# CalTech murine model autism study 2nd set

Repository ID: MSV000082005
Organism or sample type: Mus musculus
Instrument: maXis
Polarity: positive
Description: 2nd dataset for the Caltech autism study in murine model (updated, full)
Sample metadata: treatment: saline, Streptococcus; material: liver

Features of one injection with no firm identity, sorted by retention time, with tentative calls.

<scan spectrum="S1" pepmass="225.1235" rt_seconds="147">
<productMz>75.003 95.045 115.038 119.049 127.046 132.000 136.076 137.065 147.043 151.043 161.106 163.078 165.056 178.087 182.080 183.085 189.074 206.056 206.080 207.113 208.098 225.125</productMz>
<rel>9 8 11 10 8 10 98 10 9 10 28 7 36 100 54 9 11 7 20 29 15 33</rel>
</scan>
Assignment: Mass differences fit NH3 to 208.098, H2O to 207.113, CH2O2 + H2O to 161.106. C11H17N2O3+; most likely C11H16N2O3 as [M+H]+. No structure assigned.

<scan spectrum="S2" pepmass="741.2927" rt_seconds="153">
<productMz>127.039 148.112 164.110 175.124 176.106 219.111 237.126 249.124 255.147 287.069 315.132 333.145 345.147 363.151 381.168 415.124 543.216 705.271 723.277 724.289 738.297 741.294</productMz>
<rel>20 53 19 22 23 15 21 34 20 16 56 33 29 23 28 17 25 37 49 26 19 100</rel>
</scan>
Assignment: Mass differences fit 2 H2O to 705.271. Low-mass fragments fit 148.112 C10H14N+. No formula scored well. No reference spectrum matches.

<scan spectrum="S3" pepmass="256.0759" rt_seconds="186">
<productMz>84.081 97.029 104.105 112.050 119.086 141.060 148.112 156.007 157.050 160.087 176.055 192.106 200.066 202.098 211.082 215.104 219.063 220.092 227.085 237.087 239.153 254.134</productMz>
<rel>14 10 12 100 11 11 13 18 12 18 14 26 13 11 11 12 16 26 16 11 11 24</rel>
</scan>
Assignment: Low-mass fragments fit 119.086 C9H11+, 112.050 C4H6N3O+, 84.081 C5H10N+. No formula scored well. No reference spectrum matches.

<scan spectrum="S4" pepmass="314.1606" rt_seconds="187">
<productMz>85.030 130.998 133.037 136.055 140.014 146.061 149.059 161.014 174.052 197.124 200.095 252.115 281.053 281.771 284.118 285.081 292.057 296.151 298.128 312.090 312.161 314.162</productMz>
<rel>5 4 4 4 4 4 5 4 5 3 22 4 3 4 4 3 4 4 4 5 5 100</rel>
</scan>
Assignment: Mass differences fit H2O to 296.151. Low-mass fragments fit 85.030 C4H5O2+. No formula scored well. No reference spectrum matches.

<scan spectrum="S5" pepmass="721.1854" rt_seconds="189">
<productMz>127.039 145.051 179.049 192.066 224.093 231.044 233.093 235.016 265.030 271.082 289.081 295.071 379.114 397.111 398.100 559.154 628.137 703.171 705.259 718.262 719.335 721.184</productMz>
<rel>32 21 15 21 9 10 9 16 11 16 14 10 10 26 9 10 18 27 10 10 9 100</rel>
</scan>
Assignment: Ranked ion formulas (unconfirmed): C30H33N4O17+ (score 0.14, explains 88%). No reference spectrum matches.

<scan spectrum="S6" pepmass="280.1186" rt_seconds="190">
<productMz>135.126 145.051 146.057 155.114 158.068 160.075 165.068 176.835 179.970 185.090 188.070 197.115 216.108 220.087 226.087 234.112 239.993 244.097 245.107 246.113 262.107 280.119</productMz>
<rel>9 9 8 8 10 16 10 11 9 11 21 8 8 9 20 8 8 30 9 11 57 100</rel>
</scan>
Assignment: Mass differences fit H2O to 262.107, 2 H2O to 244.097, 3 H2O to 226.087. C14H18NO5+; most likely C14H17NO5 as [M+H]+. No structure assigned.

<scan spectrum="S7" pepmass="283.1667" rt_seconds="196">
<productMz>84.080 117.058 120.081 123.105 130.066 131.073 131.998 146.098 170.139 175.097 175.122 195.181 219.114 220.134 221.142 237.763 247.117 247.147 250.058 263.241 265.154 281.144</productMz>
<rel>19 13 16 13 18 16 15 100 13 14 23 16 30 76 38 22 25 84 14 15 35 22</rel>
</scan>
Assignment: Mass differences fit 2 H2O to 247.147. Low-mass fragments fit 146.098 C10H12N+, 120.081 C8H10N+, 84.080 C5H10N+. Possible markers: 120.081 (phenylalanine immonium), 84.080 (lysine or pipecolate immonium). Ranked ion formulas (unconfirmed): C14H23N2O4+ (score 0.81, explains 71%). The first would be C14H22N2O4 as [M+H]+. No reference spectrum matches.

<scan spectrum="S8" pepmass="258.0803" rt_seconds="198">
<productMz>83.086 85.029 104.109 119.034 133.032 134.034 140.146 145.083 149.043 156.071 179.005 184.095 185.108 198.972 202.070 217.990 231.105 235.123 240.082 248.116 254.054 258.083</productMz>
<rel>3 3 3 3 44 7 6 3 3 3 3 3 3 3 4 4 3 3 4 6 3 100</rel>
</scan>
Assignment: Low-mass fragments fit 85.029 C4H5O2+, 83.086 C6H11+. No formula scored well. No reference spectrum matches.
